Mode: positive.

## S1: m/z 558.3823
strong (>30%): 171.1380 [C10H19O2+ from *CCOC(=O)CCCCCCC] 558.3859 [precursor]
medium (5-30%): 541.3584 [C26H53O11+] 172.1411 133.0863 [C6H13O3+ from *CCOCCOCCO] 542.3624
weak (<5%): 177.1089
Call: Likely CCCCCCCC(=O)OCCOCCOCCOCCOCCOCCOCCOCCOCCO (C26H52O11, [M+NH4]+). Class: Fatty Acyls. RT = 5.0 min.
Chance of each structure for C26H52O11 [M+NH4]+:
- CCCCCCCC(=O)OCCOCCOCCOCCOCCOCCOCCOCCOCCO 73%
- CCCCC(CC)C(=O)OCCOCCOCCOCCOCCOCCOCCOCCOCCO 5%
- not listed 22%

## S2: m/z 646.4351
strong (>30%): 171.1385 [C10H19O2+] 646.4415 [precursor]
medium (5-30%): 629.4150 172.1411
weak (<5%): 133.0870
Call: Ion formula probably C30H64NO13+. This ion alone may not settle the call. RT = 5.0 min

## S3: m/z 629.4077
strong (>30%): 171.1371 [C10H19O2+]
medium (5-30%): 629.4073 [precursor] 172.1389
weak (<5%): 177.1135 133.0828 303.2130
Call: Ion formula probably C30H61O13+. This scan alone may not settle the call. RT = 5.0 min

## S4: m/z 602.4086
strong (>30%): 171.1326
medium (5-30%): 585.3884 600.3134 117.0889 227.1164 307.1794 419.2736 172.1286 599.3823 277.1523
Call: Ion formula probably C28H60NO12+. This scan alone may not settle the call. Some main peaks are unassigned, so the spectrum may be mixed. RT = 5.1 min

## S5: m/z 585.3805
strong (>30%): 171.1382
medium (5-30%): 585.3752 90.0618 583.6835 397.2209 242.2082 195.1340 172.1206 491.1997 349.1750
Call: Ion formula probably C28H57O12+. This scan alone may not settle the call. Some main peaks are unassigned, so the spectrum may be mixed. RT = 5.1 min

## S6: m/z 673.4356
strong (>30%): 171.1384 [C10H19O2+]
medium (5-30%): 673.4376 [precursor] 177.1120 [C8H17O4+] 172.1427 303.2151 [C16H31O5+] 89.0571
weak (<5%): 113.0571 347.2494 133.0891 183.1490
Call: Ion formula probably C32H65O14+. RT = 5.1 min

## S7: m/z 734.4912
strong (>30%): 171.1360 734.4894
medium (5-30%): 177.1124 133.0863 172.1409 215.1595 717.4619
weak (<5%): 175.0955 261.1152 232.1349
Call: Ion formula probably C34H72NO15+. This ion alone may not settle the call. Some main peaks are unassigned, so the spectrum may be mixed. RT = 5.1 min

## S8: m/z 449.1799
strong (>30%): 351.2150 [C18H32NaO5+] 171.1366 [C10H19O2+] 449.1804 [precursor]
medium (5-30%): 352.2108 369.2258 [C18H34NaO6+] 133.0910 269.2074 [C14H30NaO3+] 165.0926 327.2119 [C16H32NaO5+] 447.2668
Call: Ion C18H34NaO9S+, likely [M+Na]+ of C18H34O9S; structure open. Class: Fatty Acyls. This ion alone may not settle the call. RT = 5.1 min

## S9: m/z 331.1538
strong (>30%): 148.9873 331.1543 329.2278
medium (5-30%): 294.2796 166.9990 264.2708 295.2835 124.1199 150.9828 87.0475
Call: Ion formula probably C14H28NaO5S+. RT = 5.2 min

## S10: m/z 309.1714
strong (>30%): 183.1734 [C12H23O+]
medium (5-30%): 195.1259 109.1026 184.1755 95.0848 [C7H11+] 307.2432 89.0579 85.1003 [C6H13+] 179.1441 [C12H19O+] 109.0676
Call: Ion C14H29O5S+, likely [M+H]+ of C14H28O5S; structure open. This scan alone may not settle the call. RT = 5.2 min.
Chance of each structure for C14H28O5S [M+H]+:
- 2-dodecanoyloxyethanesulfonic acid, CCCCCCCCCCCC(=O)OCCS(=O)(=O)O 26%
- 2-hydroxyethylsulfonyl dodecanoate, CCCCCCCCCCCC(=O)OS(=O)(=O)CCO 3%
- not listed 71%

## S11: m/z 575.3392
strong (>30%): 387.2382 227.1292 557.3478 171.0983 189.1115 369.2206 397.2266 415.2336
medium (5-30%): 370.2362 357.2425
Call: Composition C29H51O11+; not identified further. This scan alone may not settle the call. RT = 5.2 min

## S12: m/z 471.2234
strong (>30%): 225.0046 [C6H9O7S+]
medium (5-30%): 331.0679 [C10H19O10S+] 365.1353 145.0467 151.0976 99.0413 349.1999 291.2538 [C16H35O4+] 253.1848 229.2153 [C14H29O2+]
Call: Ion C20H39O10S+, likely [M+H]+ of C20H38O10S; structure open. This scan alone may not settle the call. RT = 5.2 min.
Chance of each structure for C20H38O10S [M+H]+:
- CCCCCCCCCCOCCOCCOCCOC(=O)CC(C(=O)O)S(=O)(=O)O (in silico) 6%
- CCCCCCCCCCOCCOCCOCCOC(=O)C(CC(=O)O)S(=O)(=O)O (in silico) 4%
- not listed 90%

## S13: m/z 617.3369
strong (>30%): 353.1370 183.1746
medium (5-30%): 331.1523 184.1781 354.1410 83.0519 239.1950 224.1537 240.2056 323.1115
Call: Composition C28H57O10S2+; not identified further. This scan alone may not settle the call. Some main peaks are unassigned, so the spectrum may be mixed. RT = 5.2 min

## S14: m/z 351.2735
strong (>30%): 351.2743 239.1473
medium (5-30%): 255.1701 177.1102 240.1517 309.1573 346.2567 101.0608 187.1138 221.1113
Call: Ion formula probably C18H39O6+. Some main peaks are unassigned, so the spectrum may be mixed. RT = 5.2 min

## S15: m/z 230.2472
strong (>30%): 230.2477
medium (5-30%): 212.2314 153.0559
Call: Composition C14H32NO+; not identified further. This scan alone may not settle the call. RT = 5.2 min

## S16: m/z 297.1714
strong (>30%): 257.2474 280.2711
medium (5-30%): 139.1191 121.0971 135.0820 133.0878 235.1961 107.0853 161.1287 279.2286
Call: Fragments with one fitting formula: 107.0853 C8H11+. No formula scored well. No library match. RT = 5.2 min

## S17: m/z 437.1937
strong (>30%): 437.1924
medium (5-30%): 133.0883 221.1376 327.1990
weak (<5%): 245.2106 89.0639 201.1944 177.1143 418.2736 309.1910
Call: Composition C24H30NaO6+; not identified further. This ion alone may not settle the call. RT = 5.2 min

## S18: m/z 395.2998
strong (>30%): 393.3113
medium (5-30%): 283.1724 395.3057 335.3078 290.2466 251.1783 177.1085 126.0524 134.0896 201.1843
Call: Composition C20H43O7+; not identified further. This scan alone may not settle the call. Some main peaks are unassigned, so the spectrum may be mixed. RT = 5.2 min

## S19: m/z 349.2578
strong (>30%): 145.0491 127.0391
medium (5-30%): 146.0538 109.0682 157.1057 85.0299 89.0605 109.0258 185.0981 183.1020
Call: Ion C18H37O6+, likely [M+H]+ of C18H36O6; structure open. RT = 5.3 min

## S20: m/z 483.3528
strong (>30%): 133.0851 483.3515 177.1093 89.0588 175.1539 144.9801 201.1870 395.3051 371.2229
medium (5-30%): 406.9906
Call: Ion formula probably C24H51O9+. Some main peaks are unassigned, so the spectrum may be mixed. RT = 5.3 min

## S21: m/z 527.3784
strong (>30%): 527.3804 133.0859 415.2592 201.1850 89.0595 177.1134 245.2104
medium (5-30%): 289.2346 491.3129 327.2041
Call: Ion formula probably C26H55O10+. RT = 5.3 min

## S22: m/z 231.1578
strong (>30%): 203.1258 [C10H19O4+] 217.1417 [C11H21O4+]
medium (5-30%): 231.1589 [precursor] 153.0855 125.0996 125.0883 143.1073 [C8H15O2+] 119.0889 213.1931 97.1006 [C7H13+]
Call: Ion C12H23O4+, likely [M+H]+ of C12H22O4; structure open. This scan alone may not settle the call. RT = 5.3 min.
Chance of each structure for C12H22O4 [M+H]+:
- 9-O-ethyl 1-O-methyl nonanedioate, CCOC(=O)CCCCCCCC(=O)OC 33%
- ethyl 8-acetyloxyoctanoate, CCOC(=O)CCCCCCCOC(C)=O 5%
- ethyl 5-acetyloxyoctanoate, CCCC(CCCC(=O)OCC)OC(C)=O 3%
- not listed 59%

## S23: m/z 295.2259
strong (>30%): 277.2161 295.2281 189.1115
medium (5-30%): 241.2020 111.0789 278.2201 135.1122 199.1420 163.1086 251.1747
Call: Composition C18H31O3+; not identified further. RT = 5.3 min

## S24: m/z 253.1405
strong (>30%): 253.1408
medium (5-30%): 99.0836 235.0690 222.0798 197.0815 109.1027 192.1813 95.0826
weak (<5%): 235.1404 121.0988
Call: Ion formula probably C12H22NaO4+. RT = 5.3 min

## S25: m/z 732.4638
strong (>30%): 732.4631 [precursor] 142.1228 [C8H16NO+]
medium (5-30%): 189.1113 [C9H17O4+] 287.2836 177.0466 123.0810 [C8H11O+] 129.0851 251.0822 307.2339 402.1936 [C22H28NO6+]
Call: Tentatively Spinosyn A, CCC1CCCC(OC2CCC(N(C)C)C(C)O2)C(C)C(=O)C2=CC3C(C=CC4CC(OC5OC(C)C(OC)C(OC)C5OC)CC43)C2CC(=O)O1 or a related isomer (C41H65NO10, [M+H]+). Class: Organooxygen compounds. RT = 5.3 min.
Chance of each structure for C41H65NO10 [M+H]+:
- Spinosyn A, CCC1CCCC(OC2CCC(N(C)C)C(C)O2)C(C)C(=O)C2=CC3C(C=CC4CC(OC5OC(C)C(OC)C(OC)C5OC)CC43)C2CC(=O)O1 57%
- Spinosyn L, CCC1CCCC(OC2CCC(N(C)C)C(C)O2)C(C)C(=O)C2=CC3C(C=C(C)C4CC(OC5OC(C)C(OC)C(O)C5OC)CC43)C2CC(=O)O1 13%
- CCC1CCCC(OC2CCC(N(C)C)C(C)O2)C(C)C(=O)C2=CC3C(C=CC4CC(OC5OC(C)C(OC)C(OC)C5CO)CC43)C2CC(=O)O1 10%
- CCNC1CCC(OC2CCCC(CC)OC(=O)CC3C(=CC4C3C=CC3CC(OC5OC(C)C(OC)C(OC)C5OC)CC34)C(=O)C2C)OC1C 3%
- not listed 17%

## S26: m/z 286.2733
strong (>30%): 268.2619 [C17H34NO+]
medium (5-30%): 238.2531 [C16H32N+] 269.2720 101.0567 250.2536 [C17H32N+] 124.1213 107.0857 [C8H11+] 249.1810
weak (<5%): 201.1755 269.8616
Call: Tentatively 1-aminoheptadec-3-ene-1,2-diol, CCCCCCCCCCCCCC=CC(O)C(N)O or a related isomer (C17H35NO2, [M+H]+). RT = 5.3 min

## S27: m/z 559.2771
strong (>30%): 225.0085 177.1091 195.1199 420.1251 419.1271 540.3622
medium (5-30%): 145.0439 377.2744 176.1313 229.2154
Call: Composition C24H47O12S+; not identified further. This scan alone may not settle the call. RT = 5.4 min

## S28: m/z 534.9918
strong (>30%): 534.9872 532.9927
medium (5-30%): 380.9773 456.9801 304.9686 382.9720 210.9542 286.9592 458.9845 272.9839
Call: Reads as inorganic or metal-containing ion. RT = 5.4 min

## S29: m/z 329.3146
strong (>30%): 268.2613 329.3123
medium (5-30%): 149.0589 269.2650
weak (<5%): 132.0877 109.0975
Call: Tentative formulas, best first: C19H41N2O2+, score 0.20. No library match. RT = 5.4 min

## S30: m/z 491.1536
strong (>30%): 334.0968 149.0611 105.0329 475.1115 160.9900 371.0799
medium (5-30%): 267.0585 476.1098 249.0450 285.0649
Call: Ion formula probably C24H27O11+. This scan alone may not settle the call. Some main peaks are unassigned, so the spectrum may be mixed. RT = 5.5 min

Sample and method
Organism or sample type: Homo sapiens
MS platform: maXis
Preparation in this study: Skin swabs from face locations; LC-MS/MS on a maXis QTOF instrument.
Treatment: no cleanser (washout, water only)
Material: facial skin swab
Time: end of washout, week 4
Study: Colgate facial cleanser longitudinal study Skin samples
